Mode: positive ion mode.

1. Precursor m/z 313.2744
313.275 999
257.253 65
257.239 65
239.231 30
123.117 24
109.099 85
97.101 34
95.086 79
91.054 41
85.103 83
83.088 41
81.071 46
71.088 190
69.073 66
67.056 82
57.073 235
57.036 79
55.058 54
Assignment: The ion is C19H37O3+. This scan alone may not settle the call. It comes off at 2039 s.

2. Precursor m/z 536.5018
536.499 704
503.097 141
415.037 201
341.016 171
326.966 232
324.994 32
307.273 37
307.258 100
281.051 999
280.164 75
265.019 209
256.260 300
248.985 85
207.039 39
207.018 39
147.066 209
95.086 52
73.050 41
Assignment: Reads as siloxane background ion. It comes off at 2041 s.

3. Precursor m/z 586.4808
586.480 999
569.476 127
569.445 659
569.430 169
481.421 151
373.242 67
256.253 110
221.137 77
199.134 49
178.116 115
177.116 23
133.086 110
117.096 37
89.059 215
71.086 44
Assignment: Small ions: 89.059 C4H9O2+, 71.086 C5H11+. Often a marker: 89.059 (polyethylene glycol unit); isomers are possible. Formula: undetermined. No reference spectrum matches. It comes off at 2053 s.

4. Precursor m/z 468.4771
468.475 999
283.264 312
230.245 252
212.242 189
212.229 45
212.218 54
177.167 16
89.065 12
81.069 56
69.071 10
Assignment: Ion formula probably C30H62NO2+. This scan alone may not settle the call. It comes off at 2053 s.

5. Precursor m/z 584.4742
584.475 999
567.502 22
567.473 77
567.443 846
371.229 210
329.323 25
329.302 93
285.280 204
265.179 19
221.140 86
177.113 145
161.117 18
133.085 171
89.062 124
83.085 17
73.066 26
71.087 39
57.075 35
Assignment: C30H66NO9+; most likely C30H62O9 as [M+NH4]+. No structure assigned. It comes off at 2053 s.

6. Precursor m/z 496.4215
496.415 280
479.394 999 C26H55O7+ loss of NH3
435.377 36
435.364 108
391.331 34
329.299 157
285.284 66
283.175 450 C12H27O7+
195.117 36
177.110 46
133.085 303
99.117 60 C7H15+
97.103 38
89.061 260
87.054 49
71.089 73
57.074 82
Assignment: [M+NH4]+ of C26H54O7; a weak lead is 3,6,9,12,15,18-Hexaoxadotriacontan-1-ol, CCCCCCCCCCCCCCOCCOCCOCCOCCOCCOCCO or something close to it. This scan alone may not settle the call. It comes off at 2058 s.
Ranked candidates for C26H54O7 [M+NH4]+: 0.59 3,6,9,12,15,18-Hexaoxadotriacontan-1-ol, CCCCCCCCCCCCCCOCCOCCOCCOCCOCCOCCO; 0.41 something else

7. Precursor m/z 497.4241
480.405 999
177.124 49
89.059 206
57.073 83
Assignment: Ion formula probably C26H58NO7+. The selected precursor is its M+1 isotope peak. It comes off at 2059 s.

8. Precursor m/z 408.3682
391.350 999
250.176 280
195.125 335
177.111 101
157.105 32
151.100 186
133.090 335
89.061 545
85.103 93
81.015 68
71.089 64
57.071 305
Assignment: Ion formula probably C22H50NO5+. This spectrum alone may not be enough to confirm it. It comes off at 2060 s.

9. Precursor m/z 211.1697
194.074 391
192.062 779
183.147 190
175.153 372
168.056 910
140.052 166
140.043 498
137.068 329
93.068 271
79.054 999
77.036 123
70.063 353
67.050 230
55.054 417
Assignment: Ion formula probably C13H23O2+. It comes off at 2063 s.

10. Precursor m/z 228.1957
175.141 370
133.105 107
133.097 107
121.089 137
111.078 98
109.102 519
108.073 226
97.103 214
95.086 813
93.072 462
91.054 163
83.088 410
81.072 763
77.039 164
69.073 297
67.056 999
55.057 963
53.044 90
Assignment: Ion formula probably C13H26NO2+. This spectrum alone may not be enough to confirm it. Some main peaks are unassigned, so the spectrum may be mixed. It comes off at 2063 s.

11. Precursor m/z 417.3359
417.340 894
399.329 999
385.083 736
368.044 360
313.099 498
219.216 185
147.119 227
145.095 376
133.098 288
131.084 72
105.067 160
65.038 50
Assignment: The ion is C27H45O3+. It comes off at 2063 s.

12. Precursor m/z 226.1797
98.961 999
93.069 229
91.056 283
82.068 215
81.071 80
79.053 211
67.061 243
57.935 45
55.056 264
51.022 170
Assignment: Ion formula probably C13H24NO2+. Some main peaks are unassigned, so the spectrum may be mixed. It comes off at 2064 s.

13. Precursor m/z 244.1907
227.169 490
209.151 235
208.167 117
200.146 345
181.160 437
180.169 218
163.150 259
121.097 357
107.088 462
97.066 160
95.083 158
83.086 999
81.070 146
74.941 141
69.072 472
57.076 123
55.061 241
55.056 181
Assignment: The ion is C13H26NO3+. It comes off at 2064 s.

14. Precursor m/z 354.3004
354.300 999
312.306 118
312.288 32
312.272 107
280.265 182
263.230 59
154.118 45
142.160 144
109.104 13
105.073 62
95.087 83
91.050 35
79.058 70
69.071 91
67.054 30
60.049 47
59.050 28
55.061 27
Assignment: The ion is C21H40NO3+. It comes off at 2064 s.

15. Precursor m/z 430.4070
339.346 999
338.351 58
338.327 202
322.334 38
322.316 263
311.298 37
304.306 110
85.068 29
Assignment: Ion formula probably C25H53N2O3+. The selected precursor is its M+1 isotope peak. It comes off at 2066 s.

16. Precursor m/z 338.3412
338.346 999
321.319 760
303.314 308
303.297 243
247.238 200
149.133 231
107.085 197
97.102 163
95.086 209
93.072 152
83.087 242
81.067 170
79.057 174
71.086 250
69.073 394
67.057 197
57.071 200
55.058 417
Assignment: Small ions: 107.085 C8H11+, 97.102 C7H13+, 95.086 C7H11+, 83.087 C6H11+, 71.086 C5H11+. Formula: undetermined. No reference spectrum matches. It comes off at 2067 s.

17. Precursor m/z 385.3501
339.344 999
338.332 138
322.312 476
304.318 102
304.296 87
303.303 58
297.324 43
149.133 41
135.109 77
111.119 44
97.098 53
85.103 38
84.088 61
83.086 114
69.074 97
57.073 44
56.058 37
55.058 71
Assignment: Precursor loses CH2O2 to 339.344. Small ions: 83.086 C6H11+. Formula: undetermined. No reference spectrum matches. It comes off at 2067 s.

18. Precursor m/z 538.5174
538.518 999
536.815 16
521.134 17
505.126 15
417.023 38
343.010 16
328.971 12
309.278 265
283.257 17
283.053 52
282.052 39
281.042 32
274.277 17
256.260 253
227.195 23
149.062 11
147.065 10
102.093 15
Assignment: Ion formula probably C34H68NO3+. This scan alone may not settle the call. It comes off at 2067 s.

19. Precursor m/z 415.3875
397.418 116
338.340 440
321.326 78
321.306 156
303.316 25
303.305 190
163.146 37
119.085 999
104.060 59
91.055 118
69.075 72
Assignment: Small ions: 119.085 C9H11+, 91.055 C7H7+. Candidate ion formulas, none certain: C24H51N2O3+ (score 0.45, explains 67%). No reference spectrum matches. It comes off at 2071 s.

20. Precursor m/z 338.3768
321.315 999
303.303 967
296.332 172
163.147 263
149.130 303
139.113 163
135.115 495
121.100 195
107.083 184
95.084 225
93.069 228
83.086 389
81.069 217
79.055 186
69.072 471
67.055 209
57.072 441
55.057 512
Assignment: Precursor loses C3H6 to 296.332. Small ions: 83.086 C6H11+, 79.055 C6H7+, 67.055 C5H7+. Formula: undetermined. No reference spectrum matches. It comes off at 2074 s.

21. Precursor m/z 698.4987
681.469 999 C42H65O7+ loss of NH3
681.419 35
561.371 109
551.515 40
547.398 103 C33H55O6+
413.334 55
133.065 41 C9H9O+
119.087 237 C9H11+
Assignment: Ion formula probably C42H68NO7+. It comes off at 2082 s.
Ranked candidates for C42H64O7 [M+NH4]+: 0.14 CCCCCCCCCCCCCCCCCC(=O)OCC(O)C1OC(c2ccc(C)c(C)c2)OC2COC(c3ccc(C)c(C)c3)OC21; 0.86 something else

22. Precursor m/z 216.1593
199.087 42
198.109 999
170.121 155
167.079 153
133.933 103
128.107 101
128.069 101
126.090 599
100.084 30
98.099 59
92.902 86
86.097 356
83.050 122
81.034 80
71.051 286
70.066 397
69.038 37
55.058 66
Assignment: C11H22NO3+; most likely C11H21NO3 as [M+H]+. No structure assigned. It comes off at 2083 s.

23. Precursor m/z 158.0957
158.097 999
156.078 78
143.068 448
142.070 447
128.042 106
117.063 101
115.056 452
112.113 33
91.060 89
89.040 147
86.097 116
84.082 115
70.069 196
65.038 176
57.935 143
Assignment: The ion is C11H12N+. It comes off at 2084 s.

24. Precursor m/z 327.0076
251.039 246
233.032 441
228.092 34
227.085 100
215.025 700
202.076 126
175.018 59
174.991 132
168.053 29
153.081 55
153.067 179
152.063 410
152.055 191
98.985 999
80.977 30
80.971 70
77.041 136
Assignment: Ion formula probably C9H19Cl3O4P+. This scan alone may not settle the call. It comes off at 2084 s.

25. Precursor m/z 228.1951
175.158 141
175.152 846
141.070 190
133.100 369 C10H13+ loss of C3H13NO2
119.081 58
109.104 528
95.084 855
95.059 208
83.086 340 C6H11+
81.070 623 C6H9+
79.056 379
77.040 187 C6H5+
69.069 177 C5H9+
67.065 131
67.054 999 C5H7+
59.937 82
57.076 40
55.055 632 C4H7+
Assignment: C13H26NO2+; most likely C13H25NO2 as [M+H]+. No structure assigned. This scan alone may not settle the call. It comes off at 2085 s.

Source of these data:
Source given for the study: vinegar
Mass spectrometer: Agilent 5977B,  TripleTOF5600
Sample metadata: material: commercial vinegar
Project: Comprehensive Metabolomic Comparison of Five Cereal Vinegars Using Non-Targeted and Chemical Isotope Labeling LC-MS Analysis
